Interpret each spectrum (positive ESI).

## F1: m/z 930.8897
263.237	3
575.506	9
577.522	5
601.521	52
603.535	55	C39H71O4+
605.552	16	C39H73O4+
607.568	3
629.553	39
631.567	100	C41H75O4+
633.583	63	C41H77O4+
657.585	15
659.598	3
895.815	3
909.796	4
911.803	20
913.825	22
925.771	14
927.882	4
Identity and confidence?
Ion formula probably C60H116NO5+. This ion alone may not settle the call. Elutes at 10.8 min.

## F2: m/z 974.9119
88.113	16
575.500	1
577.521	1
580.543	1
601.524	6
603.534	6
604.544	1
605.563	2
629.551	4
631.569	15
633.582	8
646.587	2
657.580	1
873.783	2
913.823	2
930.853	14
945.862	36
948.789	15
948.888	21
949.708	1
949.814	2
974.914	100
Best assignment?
Ion formula probably C62H120NO6+. Elutes at 10.8 min.

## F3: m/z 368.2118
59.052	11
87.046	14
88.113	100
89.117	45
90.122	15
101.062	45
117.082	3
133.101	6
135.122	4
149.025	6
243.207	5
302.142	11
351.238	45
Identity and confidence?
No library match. No formula scored well. By mass alone: 133.101 C10H13+, 88.113 C5H14N+. Elutes at 10.9 min.

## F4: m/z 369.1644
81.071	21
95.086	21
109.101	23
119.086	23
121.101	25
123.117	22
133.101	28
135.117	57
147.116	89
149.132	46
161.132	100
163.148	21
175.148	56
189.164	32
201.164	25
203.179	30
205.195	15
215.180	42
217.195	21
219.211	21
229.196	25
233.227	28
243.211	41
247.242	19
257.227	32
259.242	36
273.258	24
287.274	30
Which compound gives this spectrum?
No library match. No formula scored well. By mass alone: 163.148 C12H19+, 161.132 C12H17+, 149.132 C11H17+, 147.116 C11H15+, 135.117 C10H15+, 133.101 C10H13+, 123.117 C9H15+, 121.101 C9H13+, 119.086 C9H11+, 109.101 C8H13+, 95.086 C7H11+, 81.071 C6H9+. Elutes at 10.9 min.

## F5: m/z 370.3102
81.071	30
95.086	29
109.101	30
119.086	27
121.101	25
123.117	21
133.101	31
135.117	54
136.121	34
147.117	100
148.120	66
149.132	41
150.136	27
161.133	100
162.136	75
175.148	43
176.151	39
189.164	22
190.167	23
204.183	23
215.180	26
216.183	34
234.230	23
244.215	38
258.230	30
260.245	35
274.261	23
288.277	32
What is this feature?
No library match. No formula scored well. By mass alone: 161.133 C12H17+, 149.132 C11H17+, 147.117 C11H15+, 135.117 C10H15+, 133.101 C10H13+, 123.117 C9H15+, 121.101 C9H13+, 119.086 C9H11+, 109.101 C8H13+, 95.086 C7H11+. Elutes at 10.9 min.

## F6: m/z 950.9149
88.112	6
579.536	51	C37H71O4+
580.540	100
867.815	88
Which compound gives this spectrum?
Ion formula probably C60H120NO6+. Elutes at 10.9 min.

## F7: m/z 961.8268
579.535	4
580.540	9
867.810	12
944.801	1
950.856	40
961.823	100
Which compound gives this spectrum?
Ion formula probably C61H110NaO6+. This scan alone may not settle the call. Elutes at 10.9 min.

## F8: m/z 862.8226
561.525	7	C37H69O3+
563.537	54	C37H71O3+
565.556	42	C37H73O3+
575.503	10
577.520	10	C37H69O4+
589.556	77	C39H73O3+
591.571	6	C39H75O3+
603.536	6
617.587	2
673.592	79
845.797	14	C55H105O5+ (NH3 lost)
862.819	100	C55H108NO5+ (precursor)
Which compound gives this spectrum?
The ion is C55H108NO5+. Elutes at 11.0 min.

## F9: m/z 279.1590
57.072	3
65.040	2
121.029	14	C7H5O2+
149.023	100	C8H5O3+
149.822	6
150.008	2
205.086	16	C12H13O3+ (C4H10O lost)
279.160	14	C16H23O4+ (precursor)
Annotation?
Likely Dibutyl phthalate, CCCCOC(=O)c1ccccc1C(=O)OCCCC or a close isomer (C16H22O4, [M+H]+). Elutes at 11.0 min.
Ranked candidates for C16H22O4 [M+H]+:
- Dibutyl phthalate, CCCCOC(=O)c1ccccc1C(=O)OCCCC (75%)
- Diisobutyl phthalate, CC(C)COC(=O)c1ccccc1C(=O)OCC(C)C (5%)
- not listed (20%)

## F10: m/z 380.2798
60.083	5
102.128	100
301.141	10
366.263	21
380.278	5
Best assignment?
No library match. Tentative formulas, best first: C22H38NO4+ (68% of fragment height). By mass alone: 102.128 C6H16N+. Elutes at 11.0 min.

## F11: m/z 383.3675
81.071	3	C6H9+
95.085	1	C7H11+
109.101	1	C8H13+
119.086	1	C9H11+
121.101	2	C9H13+
123.117	2	C9H15+
133.101	2	C10H13+
135.117	5	C10H15+
147.116	7	C11H15+
149.132	3	C11H17+
161.133	6	C12H17+
163.148	2	C12H19+
175.148	4	C13H19+
189.165	2
203.178	2	C15H23+
215.180	2	C16H23+
229.195	2	C17H25+
243.213	2
247.242	2	C18H31+
257.226	2	C19H29+
273.256	1	C20H33+
287.273	1	C21H35+ (C7H12 lost)
301.140	12
301.290	4	C22H37+ (C6H10 lost)
313.291	2
366.262	11
380.280	6
383.367	100	C28H47+ (precursor)
What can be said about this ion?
The ion is C28H47+. Elutes at 11.0 min.
Ranked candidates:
- Campesterol, CC(C)C(C)CCC(C)C1CCC2C3CC=C4CC(O)CCC4(C)C3CCC12C as [M+H-H2O]+ (13%)
- C=C1CCC2(C)C(=CCC3C2CCC2(C)C(C(C)CCCC(C)C)CCC32)C1 as [M+H]+ (7%)
- 6alpha-hydroxycampestanol, CC(C)C(C)CCC(C)C1CCC2C3CC(O)C4CC(O)CCC4(C)C3CCC12C as [M+H-2H2O]+ (4%)
- not listed (76%)

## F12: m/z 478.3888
88.113	100	C5H14N+
149.023	9	C8H5O3+
301.140	2
391.288	7
413.268	41
478.387	27	C29H52NO4+ (precursor)
What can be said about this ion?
Ion formula probably C29H52NO4+. This scan alone may not settle the call. Elutes at 11.0 min.

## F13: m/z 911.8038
577.518	3
579.534	1
605.552	22	C39H73O4+
607.567	14	C39H75O4+
627.534	1
633.580	4
906.750	1
906.852	28
908.897	1
911.804	100	C57H108NaO6+ (precursor)
Best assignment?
The ion is C57H108NaO6+. Class: Glycerolipids. This ion alone may not settle the call. Elutes at 11.0 min.

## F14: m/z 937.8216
575.504	6	C37H67O4+
577.519	1
603.536	7	C39H71O4+
605.548	2
631.568	4	C41H75O4+
633.582	10	C41H77O4+
635.599	8	C41H79O4+
659.600	7	C43H79O4+
661.609	1
911.806	1
915.837	1
932.868	23
934.838	1
937.820	100	C59H110NaO6+ (precursor)
What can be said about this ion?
Ion formula probably C59H110NaO6+. Elutes at 11.0 min.

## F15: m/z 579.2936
301.141	100	C16H22NaO4+
579.293	10	C32H44NaO8+ (precursor)
Best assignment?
[2M+Na]+ of C16H22O4; a weak lead is Dibutyl phthalate, CCCCOC(=O)c1ccccc1C(=O)OCCCC or something close to it. This ion alone may not settle the call. Elutes at 11.1 min.

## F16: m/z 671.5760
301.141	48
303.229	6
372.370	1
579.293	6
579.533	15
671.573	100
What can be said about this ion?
Ion formula probably C45H76NaO2+. This scan alone may not settle the call. Elutes at 11.1 min.

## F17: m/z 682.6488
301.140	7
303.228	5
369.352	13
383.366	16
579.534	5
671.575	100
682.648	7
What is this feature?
Ion formula probably C46H84NO2+. Some main peaks are unassigned, so the spectrum may be mixed. Elutes at 11.1 min.

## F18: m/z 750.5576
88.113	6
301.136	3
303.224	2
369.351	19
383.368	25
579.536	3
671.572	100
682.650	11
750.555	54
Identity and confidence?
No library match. Tentative formulas, best first: C40H82NO7P2+ (84% of fragment height). By mass alone: 88.113 C5H14N+. Elutes at 11.1 min.

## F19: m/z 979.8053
573.485	3
601.519	38	C39H69O4+
603.534	2
657.581	3
659.596	38	C43H79O4+
661.613	36	C43H81O4+
663.629	2
685.613	3
941.855	5
958.883	100
Which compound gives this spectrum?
Ion formula probably C61H112KO6+. This ion alone may not settle the call. Elutes at 11.1 min.

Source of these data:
Run type: pooled QC
Method: QTOF positive mode
Project: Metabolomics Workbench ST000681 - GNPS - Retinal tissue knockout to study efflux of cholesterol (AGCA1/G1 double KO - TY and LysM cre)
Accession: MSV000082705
